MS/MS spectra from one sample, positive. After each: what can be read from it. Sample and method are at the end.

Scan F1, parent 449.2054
mz 81.0701 | intensity 72 | ion C6H9+; mz 83.0494 | intensity 999 | ion C5H7O+; mz 85.0286 | intensity 18; mz 85.0650 | intensity 50 | ion C5H9O+; mz 87.0442 | intensity 62 | ion C4H7O2+; mz 99.0442 | intensity 47 | ion C5H7O2+; mz 101.0598 | intensity 70 | ion C5H9O2+; mz 109.0649 | intensity 26; mz 120.9955 | intensity 67 | ion C3H5O3S+; mz 125.0598 | intensity 41 | ion C7H9O2+;
mz 127.0755 | intensity 124 | ion C7H11O2+; mz 129.0911 | intensity 49 | ion C7H13O2+; mz 139.0060 | intensity 38; mz 141.0911 | intensity 208 | ion C8H13O2+; mz 159.1016 | intensity 20; mz 167.0011 | intensity 33; mz 207.0324 | intensity 163 | ion C7H11O5S+; mz 209.0480 | intensity 43 | ion C7H13O5S+
Best ion formula, uncertain: C17H37O11S+. tR 3.4 min.
Candidates for C17H36O11S [M+H]+, with the chance of each: 10% CC(O)COCC(COCC(C)O)(COCC(C)O)COCC(O)CS(=O)(=O)O (in silico) | 90% none of these

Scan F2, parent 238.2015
mz 95.0857 | intensity 23; mz 97.0652 | intensity 17; mz 99.0807 | intensity 23; mz 115.0755 | intensity 92 | ion C6H11O2+; mz 117.0911 | intensity 999 | ion C6H13O2+; mz 164.1073 | intensity 26; mz 170.1174 | intensity 46; mz 174.0909 | intensity 17; mz 175.1329 | intensity 159 | ion C9H19O3+ (C2H9NO lost); mz 192.1018 | intensity 47;
mz 193.1436 | intensity 597 | ion C9H21O4+ (C2H7N lost); mz 202.1227 | intensity 46; mz 206.1178 | intensity 20; mz 220.0611 | intensity 25; mz 220.0971 | intensity 88; mz 220.1326 | intensity 75; mz 220.1524 | intensity 17; mz 238.2019 | intensity 62 | ion C11H28NO4+ precursor
Best ion formula, uncertain: C11H28NO4+. tR 3.4 min.
Candidates for C11H24O4 [M+NH4]+, with the chance of each: 11% 1-[1-(1-ethoxypropan-2-yloxy)propan-2-yloxy]propan-2-ol, CCOCC(C)OCC(C)OCC(C)O | 5% 3-[3-(3-ethoxypropoxy)propoxy]propan-1-ol, CCOCCCOCCCOCCCO | 84% none of these

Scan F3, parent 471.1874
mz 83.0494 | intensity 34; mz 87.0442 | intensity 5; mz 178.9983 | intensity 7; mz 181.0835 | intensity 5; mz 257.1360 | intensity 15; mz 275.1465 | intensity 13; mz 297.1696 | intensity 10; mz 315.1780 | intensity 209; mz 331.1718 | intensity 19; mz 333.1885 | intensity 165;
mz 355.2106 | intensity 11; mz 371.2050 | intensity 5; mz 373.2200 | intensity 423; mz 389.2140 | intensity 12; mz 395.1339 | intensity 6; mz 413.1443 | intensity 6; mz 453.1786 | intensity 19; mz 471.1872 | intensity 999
By mass alone: 83.0494 C5H7O+. Candidate ion formulas, none certain: C23H35O6S2+ (score 0.08, explains 98%). tR 3.5 min.

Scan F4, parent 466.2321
mz 81.0701 | intensity 130 | ion C6H9+; mz 83.0494 | intensity 999 | ion C5H7O+; mz 85.0650 | intensity 60 | ion C5H9O+; mz 87.0442 | intensity 172 | ion C4H7O2+; mz 99.0442 | intensity 68 | ion C5H7O2+; mz 101.0598 | intensity 177 | ion C5H9O2+; mz 109.0648 | intensity 65 | ion C7H9O+; mz 120.9954 | intensity 51 | ion C3H5O3S+; mz 127.0754 | intensity 333 | ion C7H11O2+; mz 129.0911 | intensity 156 | ion C7H13O2+;
mz 139.0060 | intensity 157 | ion C3H7O4S+; mz 141.0911 | intensity 250 | ion C8H13O2+; mz 151.0062 | intensity 65 | ion C4H7O4S+; mz 159.1017 | intensity 119 | ion C8H15O3+; mz 207.0323 | intensity 120 | ion C7H11O5S+; mz 265.0744 | intensity 92; mz 373.1532 | intensity 54 | ion C14H29O9S+ (C3H11NO2 lost); mz 449.2057 | intensity 160 | ion C17H37O11S+ (NH3 lost)
Best ion formula, uncertain: C17H40NO11S+. tR 3.5 min.

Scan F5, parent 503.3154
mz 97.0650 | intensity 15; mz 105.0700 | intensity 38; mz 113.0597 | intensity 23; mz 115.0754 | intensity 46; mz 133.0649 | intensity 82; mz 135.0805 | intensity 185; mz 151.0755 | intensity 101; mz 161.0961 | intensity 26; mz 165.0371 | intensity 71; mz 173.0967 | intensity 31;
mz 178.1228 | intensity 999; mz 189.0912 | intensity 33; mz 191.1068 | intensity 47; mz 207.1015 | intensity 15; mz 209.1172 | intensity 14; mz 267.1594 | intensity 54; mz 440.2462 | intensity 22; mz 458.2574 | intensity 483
Mass differences fit C2H7N to 458.2574. By mass alone: 135.0805 C9H11O+. Candidate ion formulas, none certain: C25H47N2O6S+ (score 0.39, explains 98%). tR 3.6 min.

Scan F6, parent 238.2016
mz 97.0648 | intensity 97 | ion C6H9O+; mz 115.0754 | intensity 414 | ion C6H11O2+; mz 117.0544 | intensity 185 | ion C5H9O3+; mz 117.0911 | intensity 999 | ion C6H13O2+; mz 135.1013 | intensity 134 | ion C6H15O3+; mz 157.1012 | intensity 114; mz 164.1070 | intensity 134; mz 178.1349 | intensity 146; mz 179.1069 | intensity 190; mz 192.0663 | intensity 97;
mz 192.1014 | intensity 251; mz 193.1436 | intensity 960 | ion C9H21O4+ (C2H7N lost); mz 206.0815 | intensity 123; mz 220.0604 | intensity 482; mz 220.0954 | intensity 317; mz 220.1334 | intensity 296; mz 220.1521 | intensity 118; mz 221.1288 | intensity 93
Best ion formula, uncertain: C11H28NO4+. tR 3.6 min.

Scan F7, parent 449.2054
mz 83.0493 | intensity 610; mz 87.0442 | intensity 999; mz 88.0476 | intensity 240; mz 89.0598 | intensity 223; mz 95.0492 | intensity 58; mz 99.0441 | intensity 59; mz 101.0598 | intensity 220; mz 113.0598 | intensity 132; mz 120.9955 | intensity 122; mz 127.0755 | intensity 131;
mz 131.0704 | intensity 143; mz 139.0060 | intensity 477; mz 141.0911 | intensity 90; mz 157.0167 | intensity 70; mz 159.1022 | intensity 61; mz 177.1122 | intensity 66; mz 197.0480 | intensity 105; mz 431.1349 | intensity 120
By mass alone: 159.1022 C8H15O3+, 141.0911 C8H13O2+, 131.0704 C6H11O3+, 127.0755 C7H11O2+, 113.0598 C6H9O2+, 101.0598 C5H9O2+, 99.0441 C5H7O2+, 95.0492 C6H7O+, 89.0598 C4H9O2+, 87.0442 C4H7O2+, 83.0493 C5H7O+. Possible markers: 89.0598 (polyethylene glycol unit). tR 3.6 min.

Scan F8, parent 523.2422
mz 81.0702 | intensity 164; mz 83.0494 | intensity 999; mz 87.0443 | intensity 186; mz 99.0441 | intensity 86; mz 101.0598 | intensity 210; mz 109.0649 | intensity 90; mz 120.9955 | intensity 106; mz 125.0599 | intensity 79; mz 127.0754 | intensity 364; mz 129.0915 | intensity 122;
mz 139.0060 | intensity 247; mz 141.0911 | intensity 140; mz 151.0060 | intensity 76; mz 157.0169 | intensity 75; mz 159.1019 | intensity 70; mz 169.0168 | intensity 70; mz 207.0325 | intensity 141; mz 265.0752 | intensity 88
By mass alone: 159.1019 C8H15O3+, 141.0911 C8H13O2+, 129.0915 C7H13O2+, 127.0754 C7H11O2+, 125.0599 C7H9O2+, 109.0649 C7H9O+, 101.0598 C5H9O2+, 99.0441 C5H7O2+, 87.0443 C4H7O2+, 83.0494 C5H7O+, 81.0702 C6H9+. tR 3.6 min.

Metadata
Source given for the study: environmental samples
Acquired on: Q Exactive
Preparation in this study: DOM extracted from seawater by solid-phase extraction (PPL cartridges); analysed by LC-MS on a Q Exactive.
Sample: material: coral reef seawater dissolved organic matter; method: Q Exactive LC-MS; setting: coral reef; extract: solid-phase extraction (PPL)
Study: DOM - Curacao Coral Reef
Repository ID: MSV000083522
